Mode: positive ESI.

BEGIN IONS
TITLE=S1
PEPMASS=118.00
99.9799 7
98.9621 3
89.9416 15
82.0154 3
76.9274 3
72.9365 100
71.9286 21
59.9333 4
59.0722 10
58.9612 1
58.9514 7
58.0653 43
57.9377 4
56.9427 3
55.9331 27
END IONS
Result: Reads as inorganic or metal-containing ion. Elutes at 54 s.

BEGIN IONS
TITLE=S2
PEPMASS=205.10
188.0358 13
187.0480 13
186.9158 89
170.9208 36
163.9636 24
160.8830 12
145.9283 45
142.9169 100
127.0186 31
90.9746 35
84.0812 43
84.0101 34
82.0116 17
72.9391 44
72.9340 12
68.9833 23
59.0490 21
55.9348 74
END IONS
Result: Reads as inorganic or metal-containing ion. A better scan would help confirm this. Elutes at 54 s.

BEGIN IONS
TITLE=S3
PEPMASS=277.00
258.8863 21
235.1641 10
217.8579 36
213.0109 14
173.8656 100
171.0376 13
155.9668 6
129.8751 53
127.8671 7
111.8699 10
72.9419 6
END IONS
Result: Reads as inorganic or metal-containing ion. Elutes at 54 s.

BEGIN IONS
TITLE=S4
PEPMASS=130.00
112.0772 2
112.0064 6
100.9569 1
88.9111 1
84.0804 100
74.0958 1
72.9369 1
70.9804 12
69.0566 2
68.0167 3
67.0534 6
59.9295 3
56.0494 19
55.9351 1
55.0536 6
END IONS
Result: Reads as inorganic or metal-containing ion. A better scan would help confirm this. Elutes at 54 s.

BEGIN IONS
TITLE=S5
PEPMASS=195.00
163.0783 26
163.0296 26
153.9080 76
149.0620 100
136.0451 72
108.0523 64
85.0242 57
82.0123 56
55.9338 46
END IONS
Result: Reads as inorganic or metal-containing ion. A better scan would help confirm this. The spectrum may be mixed. Elutes at 54 s.

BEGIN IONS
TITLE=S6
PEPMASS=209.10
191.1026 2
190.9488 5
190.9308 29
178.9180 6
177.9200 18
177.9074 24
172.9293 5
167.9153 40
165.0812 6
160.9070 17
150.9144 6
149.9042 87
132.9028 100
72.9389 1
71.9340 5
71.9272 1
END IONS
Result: Reads as inorganic or metal-containing ion. Elutes at 54 s.

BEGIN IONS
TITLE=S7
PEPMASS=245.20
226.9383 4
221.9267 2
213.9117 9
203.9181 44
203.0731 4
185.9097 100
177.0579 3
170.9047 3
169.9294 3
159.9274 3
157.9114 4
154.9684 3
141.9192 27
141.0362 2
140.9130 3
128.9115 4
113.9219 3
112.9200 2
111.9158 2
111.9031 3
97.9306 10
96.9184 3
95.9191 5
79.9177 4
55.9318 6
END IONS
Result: Reads as inorganic or metal-containing ion. Elutes at 55 s.

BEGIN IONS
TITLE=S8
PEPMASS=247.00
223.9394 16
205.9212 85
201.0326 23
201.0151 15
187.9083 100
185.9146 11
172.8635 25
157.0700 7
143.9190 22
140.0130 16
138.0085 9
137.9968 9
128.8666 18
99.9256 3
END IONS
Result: Reads as inorganic or metal-containing ion. A better scan would help confirm this. Elutes at 55 s.

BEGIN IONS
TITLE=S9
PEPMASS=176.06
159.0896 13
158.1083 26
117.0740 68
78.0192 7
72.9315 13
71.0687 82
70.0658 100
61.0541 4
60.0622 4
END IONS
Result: Reads as inorganic or metal-containing ion. A better scan would help confirm this. Elutes at 55 s.

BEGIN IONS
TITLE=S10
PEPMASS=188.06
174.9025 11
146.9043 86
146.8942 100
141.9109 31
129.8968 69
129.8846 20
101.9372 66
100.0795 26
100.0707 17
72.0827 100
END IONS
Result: Reads as inorganic or metal-containing ion. A better scan would help confirm this. Elutes at 55 s.

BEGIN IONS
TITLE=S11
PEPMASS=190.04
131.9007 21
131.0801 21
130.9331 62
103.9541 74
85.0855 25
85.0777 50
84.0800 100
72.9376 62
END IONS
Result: Reads as inorganic or metal-containing ion. A better scan would help confirm this. Elutes at 55 s.

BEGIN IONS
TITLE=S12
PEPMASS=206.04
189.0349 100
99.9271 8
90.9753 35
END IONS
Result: Reads as inorganic or metal-containing ion. A better scan would help confirm this. Elutes at 55 s.

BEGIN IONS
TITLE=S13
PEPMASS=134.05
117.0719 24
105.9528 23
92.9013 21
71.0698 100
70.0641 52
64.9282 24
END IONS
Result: Reads as inorganic or metal-containing ion. A better scan would help confirm this. Elutes at 55 s.

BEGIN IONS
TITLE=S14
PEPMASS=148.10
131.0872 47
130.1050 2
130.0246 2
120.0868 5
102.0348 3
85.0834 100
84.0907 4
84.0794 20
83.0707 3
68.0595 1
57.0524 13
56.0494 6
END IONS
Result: Reads as inorganic or metal-containing ion. A better scan would help confirm this. Elutes at 55 s.

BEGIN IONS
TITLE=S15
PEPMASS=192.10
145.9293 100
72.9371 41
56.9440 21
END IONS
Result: Reads as inorganic or metal-containing ion. A better scan would help confirm this. Elutes at 56 s.

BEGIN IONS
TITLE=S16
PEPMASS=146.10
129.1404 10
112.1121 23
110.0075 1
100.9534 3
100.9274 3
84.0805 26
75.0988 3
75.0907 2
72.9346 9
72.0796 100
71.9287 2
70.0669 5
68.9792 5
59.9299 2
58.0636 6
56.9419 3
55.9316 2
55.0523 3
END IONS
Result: Reads as inorganic or metal-containing ion. A better scan would help confirm this. Elutes at 56 s.

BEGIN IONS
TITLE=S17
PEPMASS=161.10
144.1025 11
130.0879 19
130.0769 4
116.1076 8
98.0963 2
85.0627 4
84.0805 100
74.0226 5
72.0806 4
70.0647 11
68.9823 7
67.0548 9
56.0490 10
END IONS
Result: Reads as inorganic or metal-containing ion. A better scan would help confirm this. Elutes at 56 s.

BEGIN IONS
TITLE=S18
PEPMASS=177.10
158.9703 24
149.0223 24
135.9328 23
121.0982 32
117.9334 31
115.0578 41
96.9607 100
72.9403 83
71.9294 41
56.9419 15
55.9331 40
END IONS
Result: Reads as inorganic or metal-containing ion. A better scan would help confirm this. Elutes at 56 s.

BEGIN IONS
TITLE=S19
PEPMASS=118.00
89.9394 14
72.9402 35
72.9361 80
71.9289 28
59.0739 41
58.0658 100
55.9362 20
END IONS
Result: Reads as inorganic or metal-containing ion. Elutes at 56 s.

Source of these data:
Source: Mus musculus
MS platform: ABI Sciex 5600 TripleTOF
Study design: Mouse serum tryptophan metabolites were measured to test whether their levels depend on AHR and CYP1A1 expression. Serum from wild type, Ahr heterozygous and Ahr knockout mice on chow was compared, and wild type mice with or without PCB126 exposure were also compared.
Run details: genotype: wild type; treatment: untreated control; material: serum; chromatography: Reversed phase; ACQUITY UPLC BEH C18 (100 x 2.1mm,1.7um)
Title: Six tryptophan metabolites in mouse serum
